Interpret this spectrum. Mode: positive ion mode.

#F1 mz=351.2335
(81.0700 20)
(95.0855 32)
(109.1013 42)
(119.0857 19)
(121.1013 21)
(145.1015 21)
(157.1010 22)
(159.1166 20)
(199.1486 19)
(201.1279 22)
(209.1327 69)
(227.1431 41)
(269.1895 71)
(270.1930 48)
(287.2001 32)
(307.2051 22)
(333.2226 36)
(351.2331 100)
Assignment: Best ion formula, uncertain: C24H31O2+. This ion alone may not settle the call. Estimated probability 0.86. It comes off at 235 s.
Peaks:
351.2331 = C24H31O2+ precursor
333.2226 = C24H29O+ loss of H2O
307.2051 = C22H27O+ loss of C2H4O
287.2001 = C19H27O2+ loss of C5H4
269.1895 = C19H25O+ loss of C5H6O
227.1431 = C16H19O+
209.1327 = C16H17+
201.1279 = C14H17O+
199.1486 = C15H19+
159.1166 = C12H15+
157.1010 = C12H13+
145.1015 = C11H13+
121.1013 = C9H13+
119.0857 = C9H11+
109.1013 = C8H13+
95.0855 = C7H11+
81.0700 = C6H9+

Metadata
Source: Mus musculus
Acquired on: Q-Exactive
Preparation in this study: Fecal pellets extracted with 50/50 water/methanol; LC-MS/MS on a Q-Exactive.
Sample metadata: time: collection 11; latitude and longitude as deposited: 32.84 N, 117.26 W; material: feces; dose: 8 weeks; extract: 50/50 water/methanol; cage: 4; setting: On counter; genotype: LDLR knockout; treatment: room air control; medium: high-fat diet
Dataset: Mouse Fecal Metabolites
Tags: Mouse, Fecal, Feces
Accession: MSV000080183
